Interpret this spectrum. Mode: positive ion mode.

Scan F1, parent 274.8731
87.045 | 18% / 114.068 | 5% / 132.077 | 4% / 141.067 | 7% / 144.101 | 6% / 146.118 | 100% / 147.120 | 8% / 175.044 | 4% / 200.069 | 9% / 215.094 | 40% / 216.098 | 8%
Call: No confident match or formula. tR 0.2 min.
